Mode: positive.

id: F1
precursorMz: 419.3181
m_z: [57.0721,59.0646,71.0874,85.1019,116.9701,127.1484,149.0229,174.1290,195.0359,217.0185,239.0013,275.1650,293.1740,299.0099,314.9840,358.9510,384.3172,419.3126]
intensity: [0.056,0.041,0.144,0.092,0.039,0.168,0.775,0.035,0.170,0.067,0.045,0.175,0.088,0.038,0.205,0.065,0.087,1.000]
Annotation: Tentative composition C26H43O4+. Class: Benzene and substituted derivatives. tR 12.3 min.
Chance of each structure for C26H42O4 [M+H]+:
  Diisononyl phthalate, CC(C)CCCCCCOC(=O)c1ccccc1C(=O)OCCCCCCC(C)C (7%)
  bis(4,5-dimethylheptyl) benzene-1,2-dicarboxylate, CCC(C)C(C)CCCOC(=O)c1ccccc1C(=O)OCCCC(C)C(C)CC (4%)
  Octyl decyl phthalate, CCCCCCCCCCOC(=O)c1ccccc1C(=O)OCCCCCCCC (4%)
  not listed (85%)

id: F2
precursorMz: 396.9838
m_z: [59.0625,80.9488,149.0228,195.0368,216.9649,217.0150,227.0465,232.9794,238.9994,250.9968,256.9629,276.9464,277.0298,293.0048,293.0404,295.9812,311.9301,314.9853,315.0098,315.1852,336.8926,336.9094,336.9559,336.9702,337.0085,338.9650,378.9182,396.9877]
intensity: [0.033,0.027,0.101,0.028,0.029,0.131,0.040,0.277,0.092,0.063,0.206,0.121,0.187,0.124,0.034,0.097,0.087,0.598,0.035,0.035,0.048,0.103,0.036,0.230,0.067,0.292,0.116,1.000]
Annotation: Likely inorganic or metal-containing ion. tR 15.5 min.

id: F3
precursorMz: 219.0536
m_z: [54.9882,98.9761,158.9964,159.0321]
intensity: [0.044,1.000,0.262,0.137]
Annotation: Likely metal adduct ion. tR 19.5 min.

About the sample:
Sample origin: Homo sapiens
Clinical group: bipolar disorder (type I)
Method: positive mode QTOF
Material: fasted plasma
Data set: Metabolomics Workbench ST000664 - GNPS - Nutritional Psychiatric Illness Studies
